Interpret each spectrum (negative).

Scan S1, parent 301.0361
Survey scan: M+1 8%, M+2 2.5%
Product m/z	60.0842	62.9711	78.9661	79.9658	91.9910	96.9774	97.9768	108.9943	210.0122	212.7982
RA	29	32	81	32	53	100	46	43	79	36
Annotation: Reads as inorganic or metal-containing ion. Confidence 0.65. Eluted at 45 s. Collision energy 53.

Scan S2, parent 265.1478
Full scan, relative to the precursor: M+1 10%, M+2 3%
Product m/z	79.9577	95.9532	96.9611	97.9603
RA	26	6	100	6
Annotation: Reads as inorganic or metal-containing ion. This scan alone may not settle the call. Confidence 0.78. Eluted at 52 s. Collision energy 53.

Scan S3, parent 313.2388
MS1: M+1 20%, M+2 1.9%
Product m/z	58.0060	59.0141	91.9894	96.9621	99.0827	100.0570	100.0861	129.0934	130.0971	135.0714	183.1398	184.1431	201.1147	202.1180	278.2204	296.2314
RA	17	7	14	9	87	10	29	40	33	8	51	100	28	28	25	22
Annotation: Best ion formula, uncertain: C18H33O4-. This scan alone may not settle the call. Much of the strong signal is not assigned to this ion. Eluted at 58 s. Collision energy 53.

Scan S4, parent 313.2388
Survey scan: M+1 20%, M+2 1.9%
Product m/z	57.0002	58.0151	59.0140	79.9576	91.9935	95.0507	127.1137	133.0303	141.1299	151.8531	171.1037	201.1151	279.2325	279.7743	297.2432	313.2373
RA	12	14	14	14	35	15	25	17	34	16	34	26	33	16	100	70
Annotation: C18H33O4-; most likely C18H34O4 as [M-H]-. No structure assigned. Eluted at 58 s. Collision energy 53.

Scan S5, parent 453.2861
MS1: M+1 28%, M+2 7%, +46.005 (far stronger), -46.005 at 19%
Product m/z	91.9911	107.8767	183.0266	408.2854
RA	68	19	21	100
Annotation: Best ion formula, uncertain: C25H41O7-. Eluted at 64 s. Collision energy 53.

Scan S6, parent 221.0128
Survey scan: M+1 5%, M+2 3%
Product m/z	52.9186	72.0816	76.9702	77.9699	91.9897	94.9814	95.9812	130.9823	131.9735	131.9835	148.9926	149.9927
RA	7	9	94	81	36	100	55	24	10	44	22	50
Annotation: Reads as inorganic or metal-containing ion. Confidence 0.80. Eluted at 69 s. Collision energy 53.

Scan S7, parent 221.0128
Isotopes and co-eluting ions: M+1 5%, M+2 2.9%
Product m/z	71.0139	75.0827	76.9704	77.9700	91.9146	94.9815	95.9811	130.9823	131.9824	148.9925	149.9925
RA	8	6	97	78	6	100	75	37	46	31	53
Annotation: Reads as inorganic or metal-containing ion. Confidence 0.80. Eluted at 71 s. Collision energy 53.

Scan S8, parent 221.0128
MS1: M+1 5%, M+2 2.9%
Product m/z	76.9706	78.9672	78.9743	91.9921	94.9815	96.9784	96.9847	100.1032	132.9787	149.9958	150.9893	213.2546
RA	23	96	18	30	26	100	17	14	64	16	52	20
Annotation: Reads as inorganic or metal-containing ion. Confidence 0.80. Eluted at 72 s. Collision energy 53.

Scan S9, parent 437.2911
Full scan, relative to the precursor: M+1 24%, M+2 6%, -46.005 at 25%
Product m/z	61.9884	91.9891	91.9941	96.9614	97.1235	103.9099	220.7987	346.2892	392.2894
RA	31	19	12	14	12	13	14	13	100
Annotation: Ion formula C25H41O6-; adduct and structure open. This ion alone may not settle the call. Eluted at 81 s. Collision energy 53.

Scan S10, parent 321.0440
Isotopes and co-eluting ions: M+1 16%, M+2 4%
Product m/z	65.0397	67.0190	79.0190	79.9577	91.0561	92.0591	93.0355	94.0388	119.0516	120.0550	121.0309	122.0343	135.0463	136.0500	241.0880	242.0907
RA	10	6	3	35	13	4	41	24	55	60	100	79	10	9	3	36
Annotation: C15H13O6S-; most likely C15H14O6S as [M-H]-. No structure assigned. Eluted at 101 s. Collision energy 53.

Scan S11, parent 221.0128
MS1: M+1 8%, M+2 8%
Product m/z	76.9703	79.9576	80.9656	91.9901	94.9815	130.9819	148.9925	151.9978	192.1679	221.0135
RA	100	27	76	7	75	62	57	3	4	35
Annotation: Reads as inorganic or metal-containing ion. Confidence 0.80. Eluted at 101 s. Collision energy 53.

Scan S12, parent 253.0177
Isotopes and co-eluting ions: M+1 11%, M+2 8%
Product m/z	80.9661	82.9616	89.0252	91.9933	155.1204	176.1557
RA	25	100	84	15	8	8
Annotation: Ion formula C11H9O5S-; adduct and structure open. This scan alone may not settle the call. Confidence 0.98. Eluted at 101 s. Collision energy 53.
Annotated peaks: 89.0252 C3H5O3- | 80.9661 HO3S-

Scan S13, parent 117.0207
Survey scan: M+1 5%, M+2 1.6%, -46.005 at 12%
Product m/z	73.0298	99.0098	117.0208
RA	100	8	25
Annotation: Reads as inorganic or metal-containing ion. This scan alone may not settle the call. Confidence 0.78. Eluted at 110 s. Collision energy 53.

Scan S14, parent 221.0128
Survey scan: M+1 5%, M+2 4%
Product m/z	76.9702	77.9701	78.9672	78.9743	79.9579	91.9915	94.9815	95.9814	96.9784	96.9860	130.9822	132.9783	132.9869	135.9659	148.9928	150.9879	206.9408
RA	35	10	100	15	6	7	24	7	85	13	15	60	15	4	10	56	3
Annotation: Reads as inorganic or metal-containing ion. Confidence 0.80. Eluted at 117 s. Collision energy 53.

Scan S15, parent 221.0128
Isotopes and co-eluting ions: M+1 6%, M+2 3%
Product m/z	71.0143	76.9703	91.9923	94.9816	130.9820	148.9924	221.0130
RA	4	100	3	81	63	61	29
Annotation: Reads as inorganic or metal-containing ion. Confidence 0.80. Eluted at 126 s. Collision energy 53.

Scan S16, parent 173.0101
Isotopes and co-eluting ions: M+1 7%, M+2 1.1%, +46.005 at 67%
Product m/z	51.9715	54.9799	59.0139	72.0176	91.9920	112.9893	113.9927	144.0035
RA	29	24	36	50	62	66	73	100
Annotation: Mass differences fit C2H4O2 to 112.9893. Small ions: 59.0139 C2H3O2-. No confident formula. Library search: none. Eluted at 127 s. Collision energy 53.

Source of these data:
Sample origin: Mus musculus
Acquired on: Thermo Q Exactive Orbitrap
This injection: material: duodenum intestinal content; time: 4 h after injection; treatment: vehicle (saline); sample source: Intestinal content; treatment group: Vehicle; chromatography: HILIC; Merck SeQuant ZIC-HILIC (150 x 2.1 mm, 5 µm)
Study: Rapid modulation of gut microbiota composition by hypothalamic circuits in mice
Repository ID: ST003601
